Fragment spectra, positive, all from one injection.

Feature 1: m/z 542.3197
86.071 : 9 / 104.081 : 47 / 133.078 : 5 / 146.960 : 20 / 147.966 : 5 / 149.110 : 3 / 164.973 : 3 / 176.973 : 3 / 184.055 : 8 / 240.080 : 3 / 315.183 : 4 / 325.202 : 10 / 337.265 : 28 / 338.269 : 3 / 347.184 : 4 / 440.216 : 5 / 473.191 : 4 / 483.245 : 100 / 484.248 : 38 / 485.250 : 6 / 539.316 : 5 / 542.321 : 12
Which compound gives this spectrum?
Precursor loses C3H9N to 483.245. By mass alone: 104.081 C3H10N3O+, 86.071 C3H8N3+. RT = 292 s

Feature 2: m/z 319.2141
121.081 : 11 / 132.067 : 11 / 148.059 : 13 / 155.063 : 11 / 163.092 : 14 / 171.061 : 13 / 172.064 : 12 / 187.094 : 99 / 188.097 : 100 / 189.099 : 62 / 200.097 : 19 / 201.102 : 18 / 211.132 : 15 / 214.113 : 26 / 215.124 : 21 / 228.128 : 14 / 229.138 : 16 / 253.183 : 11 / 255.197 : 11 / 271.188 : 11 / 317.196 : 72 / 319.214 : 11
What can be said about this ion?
Precursor loses CH2O2 + H2O to 255.197. RT = 292 s

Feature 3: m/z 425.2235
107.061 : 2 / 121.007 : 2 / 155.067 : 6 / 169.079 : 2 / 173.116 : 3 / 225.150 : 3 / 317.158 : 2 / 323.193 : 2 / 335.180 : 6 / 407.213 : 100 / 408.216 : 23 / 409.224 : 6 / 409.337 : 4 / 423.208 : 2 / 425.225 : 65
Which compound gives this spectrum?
Best ion formula, uncertain: C28H29N2O2+. This ion alone may not settle the call. RT = 300 s.
Peaks: 425.225 C28H29N2O2+ precursor; 407.213 C28H27N2O+ (H2O lost); 335.180 C26H23+ (C2H6N2O2 lost)

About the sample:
Organism listed for the study: Several mushrooms species
Mass spectrometer: impact HD
Extract: methanol
Setting: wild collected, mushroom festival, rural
Material: mushroom fruiting body tissue
Dataset: Mount Pisgah Mushrooms 2019 Samples
Repository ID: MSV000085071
